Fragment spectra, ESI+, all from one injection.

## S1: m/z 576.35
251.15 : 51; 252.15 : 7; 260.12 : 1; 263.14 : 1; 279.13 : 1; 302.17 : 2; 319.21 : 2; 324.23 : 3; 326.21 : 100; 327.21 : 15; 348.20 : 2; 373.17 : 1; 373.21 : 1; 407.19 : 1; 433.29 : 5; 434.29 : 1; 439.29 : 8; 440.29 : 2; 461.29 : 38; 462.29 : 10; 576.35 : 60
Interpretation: Ion formula probably C28H46N7O6+. tR 2.2 min.
Structure candidates for C28H45N7O6 [M+H]+, most likely first: CC(C)CC(NC(=O)C1CCCN1C(=O)C(CC(C)C)NC(=O)C(N)Cc1cnc[nH]1)C(=O)N1CCCC1C(=O)O 9%; CC(C)CC(N)C(=O)NC(Cc1cnc[nH]1)C(=O)N1CCCC1C(=O)NC(CC(C)C)C(=O)N1CCCC1C(=O)O (in silico) 7%; something else 84%

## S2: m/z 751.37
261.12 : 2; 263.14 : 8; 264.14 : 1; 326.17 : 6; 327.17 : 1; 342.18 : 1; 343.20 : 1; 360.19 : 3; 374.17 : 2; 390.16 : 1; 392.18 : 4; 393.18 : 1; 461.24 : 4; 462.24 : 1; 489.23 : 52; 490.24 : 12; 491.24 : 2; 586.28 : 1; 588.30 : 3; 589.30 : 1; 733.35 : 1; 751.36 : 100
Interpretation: [M+H]+ of C38H50N6O10; a weak lead is CC(C)C(NC(=O)C1CCCN1C(=O)C(N)Cc1ccc(O)cc1)C(=O)NC(CCC(=O)O)C(=O)N1CCCC1C(=O)NC(Cc1ccccc1)C(=O)O or something close to it. tR 2.7 min.
Structure candidates for C38H50N6O10 [M+H]+, most likely first: CC(C)C(NC(=O)C1CCCN1C(=O)C(N)Cc1ccc(O)cc1)C(=O)NC(CCC(=O)O)C(=O)N1CCCC1C(=O)NC(Cc1ccccc1)C(=O)O 50%; CC(C)C(NC(=O)C(N)Cc1ccc(O)cc1)C(=O)N1CCCC1C(=O)NC(CCC(=O)O)C(=O)N1CCCC1C(=O)NC(Cc1ccccc1)C(=O)O 11%; something else 39%

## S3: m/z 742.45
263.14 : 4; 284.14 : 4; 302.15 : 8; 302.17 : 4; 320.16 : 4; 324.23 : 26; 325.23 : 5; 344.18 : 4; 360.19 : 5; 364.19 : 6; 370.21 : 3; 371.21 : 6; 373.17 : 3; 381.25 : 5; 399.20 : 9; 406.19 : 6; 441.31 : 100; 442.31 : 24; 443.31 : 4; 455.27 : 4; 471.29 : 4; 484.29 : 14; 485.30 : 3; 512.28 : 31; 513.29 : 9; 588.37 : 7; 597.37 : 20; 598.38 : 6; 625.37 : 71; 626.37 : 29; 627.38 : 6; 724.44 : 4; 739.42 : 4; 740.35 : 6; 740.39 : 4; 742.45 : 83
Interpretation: Ion formula probably C38H60N7O8+. tR 3.5 min.
Structure candidates for C38H59N7O8 [M+H]+, most likely first: CCC(C)C(NC(=O)C1CCCN1C(=O)C(Cc1ccccc1)NC(=O)C1CCCN1C(=O)CN)C(=O)NC(CC(C)C)C(=O)NC(C(=O)O)C(C)C 20%; CCC(C)C(NC(=O)C(NC(=O)C1CCCN1C(=O)C(Cc1ccccc1)NC(=O)C1CCCN1C(=O)CN)C(C)CC)C(=O)NC(C(=O)O)C(C)C 20%; something else 60%

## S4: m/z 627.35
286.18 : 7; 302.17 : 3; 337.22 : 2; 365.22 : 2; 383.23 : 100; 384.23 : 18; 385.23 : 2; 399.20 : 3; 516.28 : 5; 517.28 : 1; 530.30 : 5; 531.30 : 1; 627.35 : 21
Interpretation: [M+H]+ of C32H46N6O7; probably Isoleucine, L-prolyl-phenylalanyl-prolylglycyl-prolyl-, CCC(C)C(NC(=O)C1CCCN1C(=O)CNC(=O)C1CCCN1C(=O)C(Cc1ccccc1)NC(=O)C1CCCN1)C(=O)O or a near isomer. tR 2.7 min.
Structure candidates for C32H46N6O7 [M+H]+, most likely first: Isoleucine, L-prolyl-phenylalanyl-prolylglycyl-prolyl-, CCC(C)C(NC(=O)C1CCCN1C(=O)CNC(=O)C1CCCN1C(=O)C(Cc1ccccc1)NC(=O)C1CCCN1)C(=O)O 70%; something else 30%

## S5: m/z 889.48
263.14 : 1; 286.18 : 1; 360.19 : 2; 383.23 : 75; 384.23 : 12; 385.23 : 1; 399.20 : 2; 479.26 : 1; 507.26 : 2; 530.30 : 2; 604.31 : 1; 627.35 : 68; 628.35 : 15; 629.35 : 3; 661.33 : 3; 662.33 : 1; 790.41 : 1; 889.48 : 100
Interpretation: [M+H]+ of C46H64N8O10; a weak lead is CCC(C)C(NC(=O)C1CCCN1C(=O)CNC(=O)C1CCCN1C(=O)C(Cc1ccccc1)NC(=O)C1CCCN1C(=O)C(Cc1ccc(O)cc1)NC(=O)C(N)C(C)C)C(=O)O or something close to it. Likely class: Carboxylic acids and derivatives. tR 3.2 min.
Structure candidates for C46H64N8O10 [M+H]+, most likely first: CCC(C)C(NC(=O)C1CCCN1C(=O)CNC(=O)C1CCCN1C(=O)C(Cc1ccccc1)NC(=O)C1CCCN1C(=O)C(Cc1ccc(O)cc1)NC(=O)C(N)C(C)C)C(=O)O 38%; something else 62%

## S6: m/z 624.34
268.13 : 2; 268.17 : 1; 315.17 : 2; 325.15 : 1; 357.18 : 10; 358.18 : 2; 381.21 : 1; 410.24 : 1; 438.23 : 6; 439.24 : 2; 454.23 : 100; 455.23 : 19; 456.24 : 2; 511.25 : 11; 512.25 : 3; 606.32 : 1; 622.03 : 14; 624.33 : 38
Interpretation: Ion formula probably C28H46N7O9+. tR 1.6 min.

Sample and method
Organism: Fungus (unidentified, possibly Aspergillus)
Run details: setting: brine lake
Accession: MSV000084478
